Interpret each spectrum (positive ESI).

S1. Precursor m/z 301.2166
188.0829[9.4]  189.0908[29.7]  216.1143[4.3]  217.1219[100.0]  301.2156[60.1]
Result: Fragments: 217.1219 C14H17O2+, 189.0908 C12H13O2+. C20H29O2+; most likely C20H28O2 as [M+H]+. No structure assigned. (p = 0.86). RT 19.1 min.

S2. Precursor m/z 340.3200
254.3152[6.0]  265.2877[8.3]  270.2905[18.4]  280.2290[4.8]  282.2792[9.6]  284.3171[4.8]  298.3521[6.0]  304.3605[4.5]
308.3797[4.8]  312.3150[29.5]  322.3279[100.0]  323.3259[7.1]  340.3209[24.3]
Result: Ion formula probably C21H42NO2+. Much of the strong signal is not assigned to this ion. RT 26.9 min.

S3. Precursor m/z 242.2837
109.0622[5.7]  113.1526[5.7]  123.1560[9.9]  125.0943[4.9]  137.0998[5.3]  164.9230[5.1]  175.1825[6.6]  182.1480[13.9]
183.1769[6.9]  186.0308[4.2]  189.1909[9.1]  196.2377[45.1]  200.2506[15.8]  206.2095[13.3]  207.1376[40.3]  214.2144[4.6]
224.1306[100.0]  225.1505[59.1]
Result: Ion formula probably C16H36N+. Much of the strong signal is not assigned to this ion. RT 24.6 min.

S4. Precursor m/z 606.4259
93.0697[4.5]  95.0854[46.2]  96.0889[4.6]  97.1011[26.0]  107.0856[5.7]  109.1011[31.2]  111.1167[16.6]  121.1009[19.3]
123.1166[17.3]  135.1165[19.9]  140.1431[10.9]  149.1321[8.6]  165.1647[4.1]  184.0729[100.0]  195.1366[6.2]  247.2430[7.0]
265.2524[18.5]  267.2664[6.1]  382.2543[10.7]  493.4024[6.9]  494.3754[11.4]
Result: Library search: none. Formula candidates: C35H61NO5P+ (93% of fragment height). Small ions: 109.1011 C8H13+, 97.1011 C7H13+, 95.0854 C7H11+. RT 19.4 min.

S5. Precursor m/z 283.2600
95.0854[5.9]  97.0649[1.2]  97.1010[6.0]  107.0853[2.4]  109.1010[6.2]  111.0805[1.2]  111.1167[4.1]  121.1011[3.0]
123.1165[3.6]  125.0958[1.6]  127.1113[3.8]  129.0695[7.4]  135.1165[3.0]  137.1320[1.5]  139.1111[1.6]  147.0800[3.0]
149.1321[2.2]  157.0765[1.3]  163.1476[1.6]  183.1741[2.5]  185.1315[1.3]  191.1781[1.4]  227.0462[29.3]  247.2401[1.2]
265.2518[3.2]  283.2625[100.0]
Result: Assigned ions: 109.1010 C8H13+, 97.1010 C7H13+, 95.0854 C7H11+. C18H35O2+; most likely C18H34O2 as [M+H]+. No structure assigned. RT 23.4 min.

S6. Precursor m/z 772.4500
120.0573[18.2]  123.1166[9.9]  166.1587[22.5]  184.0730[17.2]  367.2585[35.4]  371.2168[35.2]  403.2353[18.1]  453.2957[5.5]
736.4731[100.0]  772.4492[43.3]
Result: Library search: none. Formula: undetermined. Precursor loses HCl to 736.4731. Small ions: 166.1587 C11H20N+, 123.1166 C9H15+. RT 27.4 min.

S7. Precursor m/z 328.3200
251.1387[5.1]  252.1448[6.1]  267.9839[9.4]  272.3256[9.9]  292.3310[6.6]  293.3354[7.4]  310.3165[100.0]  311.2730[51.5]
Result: Ion formula probably C20H42NO2+. Much of the strong signal is not assigned to this ion. RT 18.7 min.

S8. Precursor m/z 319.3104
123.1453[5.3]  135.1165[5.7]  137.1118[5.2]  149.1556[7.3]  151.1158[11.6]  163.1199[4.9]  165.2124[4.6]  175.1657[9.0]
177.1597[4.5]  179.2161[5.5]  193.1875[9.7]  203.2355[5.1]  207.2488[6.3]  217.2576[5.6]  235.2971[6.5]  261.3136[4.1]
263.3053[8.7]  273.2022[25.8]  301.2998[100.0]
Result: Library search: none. Formula: undetermined. Precursor loses H2O to 301.2998. Small ions: 135.1165 C10H15+. RT 26.3 min.

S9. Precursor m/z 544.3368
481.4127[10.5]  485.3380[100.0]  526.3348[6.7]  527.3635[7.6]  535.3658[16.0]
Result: C26H52NNaO7P+; most likely C26H52NO7P as [M+Na]+. No structure assigned. Class: Glycerophospholipids. A better scan would help confirm this. (p = 0.85). RT 20.2 min.

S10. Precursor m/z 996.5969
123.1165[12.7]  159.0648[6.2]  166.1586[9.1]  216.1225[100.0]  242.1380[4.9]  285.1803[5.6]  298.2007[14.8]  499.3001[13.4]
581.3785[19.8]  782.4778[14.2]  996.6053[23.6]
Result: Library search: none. Formula: undetermined. Small ions: 166.1586 C11H20N+, 123.1165 C9H15+. RT 20.8 min.

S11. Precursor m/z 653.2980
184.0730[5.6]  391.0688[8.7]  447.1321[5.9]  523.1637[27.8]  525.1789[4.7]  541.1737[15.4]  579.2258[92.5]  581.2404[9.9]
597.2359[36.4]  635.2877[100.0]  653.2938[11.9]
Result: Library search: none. Formula candidates: C40H42N2NaO5+ (98% of fragment height); C42H41N2O5+ (95% of fragment height). If right, neutral C40H42N2O5, [M+Na]+. Under C40H42N2NaO5+: fragment formulas: 635.2877 C40H40N2NaO4+, 579.2258 C36H32N2NaO4+. Precursor loses H2O to 635.2877, C4H8 to 597.2359. RT 18.2 min.

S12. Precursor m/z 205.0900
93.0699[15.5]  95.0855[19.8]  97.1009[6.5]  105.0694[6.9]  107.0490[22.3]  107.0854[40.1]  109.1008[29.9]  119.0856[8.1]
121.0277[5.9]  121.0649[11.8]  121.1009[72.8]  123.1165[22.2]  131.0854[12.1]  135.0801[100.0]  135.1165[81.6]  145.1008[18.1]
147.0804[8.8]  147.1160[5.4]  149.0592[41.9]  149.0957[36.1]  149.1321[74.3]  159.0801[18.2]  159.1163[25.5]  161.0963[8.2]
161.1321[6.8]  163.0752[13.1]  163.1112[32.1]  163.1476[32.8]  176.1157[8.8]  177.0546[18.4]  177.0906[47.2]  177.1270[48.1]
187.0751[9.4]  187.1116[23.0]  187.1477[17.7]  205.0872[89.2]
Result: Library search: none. Formula: undetermined. Small ions: 159.1163 C12H15+, 123.1165 C9H15+, 109.1008 C8H13+. RT 21.0 min.

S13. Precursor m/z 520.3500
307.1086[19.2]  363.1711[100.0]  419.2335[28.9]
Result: Main product ions: 419.2335 C24H36O4P+, 363.1711 C20H28O4P+, 307.1086 C16H20O4P+. C30H51NO4P+; most likely C30H47O4P as [M+NH4]+. No structure assigned. (p = 0.75). RT 19.4 min.
Candidates for C30H47O4P [M+NH4]+, with the chance of each: 0.37 bis(2,4-ditert-butylphenyl) ethyl phosphate, CCOP(=O)(Oc1ccc(C(C)(C)C)cc1C(C)(C)C)Oc1ccc(C(C)(C)C)cc1C(C)(C)C; 0.63 none of these

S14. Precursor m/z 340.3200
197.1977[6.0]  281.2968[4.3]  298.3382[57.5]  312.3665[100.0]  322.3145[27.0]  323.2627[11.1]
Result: Ion formula probably C21H42NO2+. Much of the strong signal is not assigned to this ion. RT 21.8 min.

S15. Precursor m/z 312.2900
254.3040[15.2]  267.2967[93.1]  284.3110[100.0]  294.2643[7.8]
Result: The ion is C19H38NO2+. A better scan would help confirm this. Much of the strong signal is not assigned to this ion. RT 25.0 min.

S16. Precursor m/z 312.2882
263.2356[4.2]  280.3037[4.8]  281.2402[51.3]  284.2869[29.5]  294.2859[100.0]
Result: The ion is C19H38NO2+. Much of the strong signal is not assigned to this ion. RT 21.0 min.

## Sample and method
Species: Homo sapiens
Acquired on: LTQ Orbitrap Velos
Preparation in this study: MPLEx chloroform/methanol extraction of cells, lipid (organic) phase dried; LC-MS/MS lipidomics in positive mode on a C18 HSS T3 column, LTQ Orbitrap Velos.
This injection: material: primary lung fibroblasts; time: 48 h; method: lipidomics LC-MS/MS, HSST3 column, positive mode; treatment: mock infection (control)
Title: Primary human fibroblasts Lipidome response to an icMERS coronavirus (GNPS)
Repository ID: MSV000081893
